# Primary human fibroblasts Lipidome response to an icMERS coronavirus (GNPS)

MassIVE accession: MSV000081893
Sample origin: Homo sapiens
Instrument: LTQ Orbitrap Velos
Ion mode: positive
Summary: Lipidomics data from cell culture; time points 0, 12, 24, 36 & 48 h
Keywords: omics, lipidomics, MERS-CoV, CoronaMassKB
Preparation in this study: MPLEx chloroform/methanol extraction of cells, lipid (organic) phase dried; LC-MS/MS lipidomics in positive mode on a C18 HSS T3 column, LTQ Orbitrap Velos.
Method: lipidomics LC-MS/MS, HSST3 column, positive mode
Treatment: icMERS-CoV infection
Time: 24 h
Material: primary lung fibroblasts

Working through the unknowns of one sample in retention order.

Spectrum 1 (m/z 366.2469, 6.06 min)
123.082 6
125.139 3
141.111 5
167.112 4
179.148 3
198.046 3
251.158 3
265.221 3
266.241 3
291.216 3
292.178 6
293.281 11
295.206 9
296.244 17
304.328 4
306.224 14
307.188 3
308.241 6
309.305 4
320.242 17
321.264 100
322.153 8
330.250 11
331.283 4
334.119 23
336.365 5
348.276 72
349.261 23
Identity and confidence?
Losses from the precursor: CH2O2 to 320.242, C2H4O2 to 306.224. Small ions: 123.082 C8H11O+.

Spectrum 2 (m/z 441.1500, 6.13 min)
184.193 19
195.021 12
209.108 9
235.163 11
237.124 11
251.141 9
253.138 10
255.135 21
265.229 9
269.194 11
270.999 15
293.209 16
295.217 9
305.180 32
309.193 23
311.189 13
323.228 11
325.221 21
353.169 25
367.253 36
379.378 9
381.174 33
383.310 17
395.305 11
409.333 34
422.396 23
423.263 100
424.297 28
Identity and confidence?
Tentative composition C22H26NaO8+. A better scan would help confirm this.

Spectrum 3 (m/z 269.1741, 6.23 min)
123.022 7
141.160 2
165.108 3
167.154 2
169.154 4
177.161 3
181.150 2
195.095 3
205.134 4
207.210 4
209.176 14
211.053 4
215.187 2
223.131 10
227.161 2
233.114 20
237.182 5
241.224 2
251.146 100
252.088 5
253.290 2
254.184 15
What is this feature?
Ion formula C15H25O4+; adduct and structure open. A better scan would help confirm this. Some main peaks are unassigned, so the spectrum may be mixed.

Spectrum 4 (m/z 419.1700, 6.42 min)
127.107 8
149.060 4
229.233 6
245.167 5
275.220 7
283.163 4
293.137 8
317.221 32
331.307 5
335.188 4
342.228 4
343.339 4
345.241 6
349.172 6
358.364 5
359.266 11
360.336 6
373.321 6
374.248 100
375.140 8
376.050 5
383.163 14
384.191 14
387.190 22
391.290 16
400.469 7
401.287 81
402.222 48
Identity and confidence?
Tentative composition C22H27O8+. Another ion of the same compound would help confirm this. Some main peaks are unassigned, so the spectrum may be mixed.

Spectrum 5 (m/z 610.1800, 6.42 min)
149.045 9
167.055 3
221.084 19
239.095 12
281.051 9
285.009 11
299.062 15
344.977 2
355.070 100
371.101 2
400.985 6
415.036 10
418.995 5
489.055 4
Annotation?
Likely siloxane background ion. Estimated probability 0.95.

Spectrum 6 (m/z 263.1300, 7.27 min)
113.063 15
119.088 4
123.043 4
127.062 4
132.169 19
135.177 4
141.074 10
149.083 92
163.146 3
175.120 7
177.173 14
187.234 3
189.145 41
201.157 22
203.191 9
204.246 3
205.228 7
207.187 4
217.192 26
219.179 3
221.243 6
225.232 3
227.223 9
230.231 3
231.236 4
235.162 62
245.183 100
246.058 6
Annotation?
Tentative composition C15H19O4+. A better scan would help confirm this. Some main peaks are unassigned, so the spectrum may be mixed.

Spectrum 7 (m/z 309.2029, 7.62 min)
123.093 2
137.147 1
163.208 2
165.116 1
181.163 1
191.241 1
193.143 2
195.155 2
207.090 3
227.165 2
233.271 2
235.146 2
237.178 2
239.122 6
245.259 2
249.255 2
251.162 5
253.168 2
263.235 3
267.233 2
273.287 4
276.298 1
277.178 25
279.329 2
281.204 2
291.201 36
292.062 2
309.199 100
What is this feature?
Losses from the precursor: CH4O to 277.178. Small ions: 123.093 C7H11N2+.

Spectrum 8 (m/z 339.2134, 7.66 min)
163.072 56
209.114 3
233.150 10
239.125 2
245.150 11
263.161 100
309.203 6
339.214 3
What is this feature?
Formula candidates: C14H31N2O7+ 0.09.

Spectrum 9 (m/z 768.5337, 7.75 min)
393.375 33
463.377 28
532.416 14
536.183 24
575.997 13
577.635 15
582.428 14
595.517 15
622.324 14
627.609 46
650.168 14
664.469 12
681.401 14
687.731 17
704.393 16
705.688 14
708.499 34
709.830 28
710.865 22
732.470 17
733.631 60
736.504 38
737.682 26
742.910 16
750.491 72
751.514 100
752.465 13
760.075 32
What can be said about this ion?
Losses from the precursor: NH3 to 751.514, CH4O to 736.504.

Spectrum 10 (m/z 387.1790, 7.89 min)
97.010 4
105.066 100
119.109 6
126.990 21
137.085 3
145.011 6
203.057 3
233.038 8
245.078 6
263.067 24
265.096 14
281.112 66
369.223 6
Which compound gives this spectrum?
Tentative composition C22H27O6+. Another ion of the same compound would help confirm this. Some main peaks are unassigned, so the spectrum may be mixed.

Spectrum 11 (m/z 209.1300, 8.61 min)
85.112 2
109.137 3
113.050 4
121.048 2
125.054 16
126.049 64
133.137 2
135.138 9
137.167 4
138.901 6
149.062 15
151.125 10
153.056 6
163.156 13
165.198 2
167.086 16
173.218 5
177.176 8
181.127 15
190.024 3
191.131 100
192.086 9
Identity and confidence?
Ion formula C11H17N2O2+; adduct and structure open. A better scan would help confirm this. Some main peaks are unassigned, so the spectrum may be mixed.

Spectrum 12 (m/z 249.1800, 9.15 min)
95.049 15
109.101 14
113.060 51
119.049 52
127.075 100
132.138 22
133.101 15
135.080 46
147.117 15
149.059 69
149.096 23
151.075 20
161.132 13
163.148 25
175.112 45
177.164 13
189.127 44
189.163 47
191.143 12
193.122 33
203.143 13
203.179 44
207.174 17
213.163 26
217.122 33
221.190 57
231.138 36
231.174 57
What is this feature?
Small ions: 132.138 C7H18NO+.

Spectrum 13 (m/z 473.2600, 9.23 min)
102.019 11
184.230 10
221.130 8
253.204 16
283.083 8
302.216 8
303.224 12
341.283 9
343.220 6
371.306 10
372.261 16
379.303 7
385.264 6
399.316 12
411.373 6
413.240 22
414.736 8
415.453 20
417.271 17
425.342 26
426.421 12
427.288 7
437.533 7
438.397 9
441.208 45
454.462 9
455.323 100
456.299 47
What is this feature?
Losses from the precursor: C2H4O2 to 413.240. Small ions: 102.019 C3H4NO3+.

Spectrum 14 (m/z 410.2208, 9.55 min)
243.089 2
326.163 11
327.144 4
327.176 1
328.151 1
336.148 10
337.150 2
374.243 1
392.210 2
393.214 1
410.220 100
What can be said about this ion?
Tentative composition C21H33ClN3O3+. Estimated probability 0.57.
Peaks:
243.089 C11H16ClN2O2+
326.163 C16H25ClN3O2+ (C5H8O lost)
327.144 C16H24ClN2O3+ (C5H9N lost)
336.148 C17H23ClN3O2+ (C4H10O lost)
374.243 C21H32N3O3+ (HCl lost)
392.210 C21H31ClN3O2+ (H2O lost)
410.220 C21H33ClN3O3+ (precursor)

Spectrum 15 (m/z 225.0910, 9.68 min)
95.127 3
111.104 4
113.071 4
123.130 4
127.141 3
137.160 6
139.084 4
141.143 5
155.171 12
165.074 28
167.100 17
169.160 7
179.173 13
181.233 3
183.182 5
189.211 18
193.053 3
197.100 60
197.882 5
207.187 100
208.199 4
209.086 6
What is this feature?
Ion formula C15H13O2+; adduct and structure open. A better scan would help confirm this. Some main peaks are unassigned, so the spectrum may be mixed.

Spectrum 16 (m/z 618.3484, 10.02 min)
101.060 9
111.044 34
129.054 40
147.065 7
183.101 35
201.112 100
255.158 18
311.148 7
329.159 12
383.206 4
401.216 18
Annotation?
Likely (AA-BD)3 cyclic, O=C1CCCCC(=O)OCCCCOC(=O)CCCCC(=O)OCCCCOC(=O)CCCCC(=O)OCCCCO1 (C30H48O12, [M+NH4]+). Estimated probability 0.82.
Ranked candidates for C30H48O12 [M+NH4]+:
(AA-BD)3 cyclic, O=C1CCCCC(=O)OCCCCOC(=O)CCCCC(=O)OCCCCOC(=O)CCCCC(=O)OCCCCO1 (0.82)
none of these (0.18)
Peaks:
101.060 C5H9O2+
111.044 C6H7O2+
129.054 C6H9O3+
147.065 C6H11O4+
183.101 C10H15O3+
201.112 C10H17O4+
255.158 C14H23O4+
311.148 C16H23O6+
329.159 C16H25O7+
383.206 C20H31O7+
401.216 C20H33O8+

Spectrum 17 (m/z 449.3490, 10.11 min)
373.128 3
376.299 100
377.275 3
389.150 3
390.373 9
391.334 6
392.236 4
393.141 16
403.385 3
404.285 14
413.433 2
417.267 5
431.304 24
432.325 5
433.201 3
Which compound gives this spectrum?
Formula candidates: C30H45N2O+ 0.57; C25H45N4O3+ 0.30. Top candidate: [M+H]+ of C30H44N2O. If C30H45N2O+: main product ions: 432.325 C30H42NO+, 391.334 C29H43+, 376.299 C27H38N+.

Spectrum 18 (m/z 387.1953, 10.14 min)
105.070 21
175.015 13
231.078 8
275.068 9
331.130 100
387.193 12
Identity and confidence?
Tentative composition C21H27N2O5+. Estimated probability 0.67.
Peaks:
105.070 C8H9+
231.078 C12H11N2O3+
275.068 C13H11N2O5+
331.130 C17H19N2O5+ (C4H8 lost)
387.193 C21H27N2O5+ (precursor)

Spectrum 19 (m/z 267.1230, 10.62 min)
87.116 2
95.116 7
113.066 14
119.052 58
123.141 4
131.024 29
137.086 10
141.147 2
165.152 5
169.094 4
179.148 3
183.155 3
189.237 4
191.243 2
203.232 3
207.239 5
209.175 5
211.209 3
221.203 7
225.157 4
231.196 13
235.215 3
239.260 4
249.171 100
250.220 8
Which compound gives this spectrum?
Tentative composition C14H19O5+. A better scan would help confirm this. Some main peaks are unassigned, so the spectrum may be mixed.
